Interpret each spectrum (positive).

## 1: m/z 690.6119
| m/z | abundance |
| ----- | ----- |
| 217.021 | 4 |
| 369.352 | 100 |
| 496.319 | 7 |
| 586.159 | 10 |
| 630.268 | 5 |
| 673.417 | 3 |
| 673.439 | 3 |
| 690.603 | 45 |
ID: Probably CE 20:4, C47H76O2, as [M+NH4]+. Estimated probability 0.72. Eluted at 878 s.
Fragment ions: 369.352 C27H45+

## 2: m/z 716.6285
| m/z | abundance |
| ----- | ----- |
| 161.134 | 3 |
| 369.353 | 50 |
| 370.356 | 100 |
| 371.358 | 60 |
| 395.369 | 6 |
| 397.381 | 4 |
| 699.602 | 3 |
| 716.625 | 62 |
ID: Candidate ion formulas, none certain: C44H82N3O4+ (97% of fragment height). Eluted at 636 s.

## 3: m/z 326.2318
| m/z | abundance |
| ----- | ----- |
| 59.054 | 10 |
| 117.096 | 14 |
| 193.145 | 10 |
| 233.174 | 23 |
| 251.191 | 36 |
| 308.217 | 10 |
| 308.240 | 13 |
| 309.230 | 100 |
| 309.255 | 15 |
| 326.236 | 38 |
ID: Best ion formula, uncertain: C18H32NO4+. Estimated probability 0.62. Eluted at 586 s.
Fragment ions: 326.236 precursor; 233.174 C12H25O4+ (C6H7N lost); 193.145 C9H21O4+
Candidates for C18H31NO4 [M+H]+, with the chance of each: 13% Tumonoic acid E, CCCCC(C)C=C(C)C(O)C(C)C(=O)N1CCCC1C(=O)O; 11% Curvularide D, CCC(=O)CC(C)C1OC1(C)C=CC(=O)NC(CO)C(C)CC; 76% not listed

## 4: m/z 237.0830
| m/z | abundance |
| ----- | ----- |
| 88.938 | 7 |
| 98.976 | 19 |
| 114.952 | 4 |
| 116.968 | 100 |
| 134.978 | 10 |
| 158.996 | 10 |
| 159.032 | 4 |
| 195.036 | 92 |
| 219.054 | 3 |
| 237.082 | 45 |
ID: Probably not a sample metabolite as such: calcium adduct ion, CaC8H21O3S+. Estimated probability 0.93. Eluted at 1151 s.

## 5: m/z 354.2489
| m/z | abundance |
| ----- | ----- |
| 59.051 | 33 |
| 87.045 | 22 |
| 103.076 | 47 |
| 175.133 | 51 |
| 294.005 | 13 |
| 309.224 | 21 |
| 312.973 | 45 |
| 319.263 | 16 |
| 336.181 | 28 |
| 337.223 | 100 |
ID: Mass differences fit NH3 to 337.223. Fragments with one fitting formula: 87.045 C4H7O2+. Candidate ion formulas, none certain: C16H36NO7+ (36% of fragment height). Eluted at 855 s.

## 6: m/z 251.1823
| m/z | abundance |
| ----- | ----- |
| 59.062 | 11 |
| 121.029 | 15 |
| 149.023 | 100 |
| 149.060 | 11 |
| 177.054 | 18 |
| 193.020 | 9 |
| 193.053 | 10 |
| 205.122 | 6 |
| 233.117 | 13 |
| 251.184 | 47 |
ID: Best ion formula, uncertain: C12H27O5+. The call may need more than this one scan. Some main peaks are unassigned, so the spectrum may be mixed. Eluted at 734 s.

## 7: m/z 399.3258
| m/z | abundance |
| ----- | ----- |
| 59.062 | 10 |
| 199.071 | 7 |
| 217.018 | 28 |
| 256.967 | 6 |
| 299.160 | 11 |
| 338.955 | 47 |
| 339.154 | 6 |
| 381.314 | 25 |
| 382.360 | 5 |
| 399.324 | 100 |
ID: Best ion formula, uncertain: C27H43O2+. The call may need more than this one scan. Eluted at 841 s.

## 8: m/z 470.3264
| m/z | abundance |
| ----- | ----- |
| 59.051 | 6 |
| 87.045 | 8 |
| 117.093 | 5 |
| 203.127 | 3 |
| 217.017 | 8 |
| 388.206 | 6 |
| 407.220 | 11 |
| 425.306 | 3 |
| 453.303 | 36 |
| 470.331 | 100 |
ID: Mass differences fit NH3 to 453.303. Fragments with one fitting formula: 87.045 C4H7O2+. Eluted at 874 s.

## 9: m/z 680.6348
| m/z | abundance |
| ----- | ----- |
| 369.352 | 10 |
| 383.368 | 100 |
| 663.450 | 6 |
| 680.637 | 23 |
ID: [M+NH4]+ of C46H78O2; probably SE 28:1/18:2, CCCCCC=CCC=CCCCCCCCC(=O)OC1CCC2(C)C(=CCC3C2CCC2(C)C(C(C)CCC(C)C(C)C)CCC32)C1 or a near isomer. Likely class: Steroids and steroid derivatives. Estimated probability 0.81. Eluted at 655 s.
Fragment ions: 680.637 precursor; 383.368 C28H47+; 369.352 C27H45+
Candidates for C46H78O2 [M+NH4]+, with the chance of each: 46% SE 28:1/18:2, CCCCCC=CCC=CCCCCCCCC(=O)OC1CCC2(C)C(=CCC3C2CCC2(C)C(C(C)CCC(C)C(C)C)CCC32)C1; 12% CCCCCC=CCC=CCCCCCCCC(=O)OC1CCC2(C)C(=CCC3(C)C2CCC2(C)C(C(C)CCCC(C)C)CCC23)C1; 4% CCCCCC=CCC=CCCCCCCCC(=O)OC1CCC2(C)C(=CCC3C2CCC2(C)C(C(C)CCCCC(C)C)CCC32)C1; 38% not listed

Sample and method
Organism or sample type: Homo sapiens
Study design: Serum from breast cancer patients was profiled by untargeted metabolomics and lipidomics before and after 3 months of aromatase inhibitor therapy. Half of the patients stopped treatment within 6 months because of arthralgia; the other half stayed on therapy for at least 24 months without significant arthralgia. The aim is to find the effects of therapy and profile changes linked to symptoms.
Sample: material: serum; method: positive mode; time: 3 months; clinical group: no significant arthralgia, stayed on therapy; treatment: aromatase inhibitor therapy
Dataset: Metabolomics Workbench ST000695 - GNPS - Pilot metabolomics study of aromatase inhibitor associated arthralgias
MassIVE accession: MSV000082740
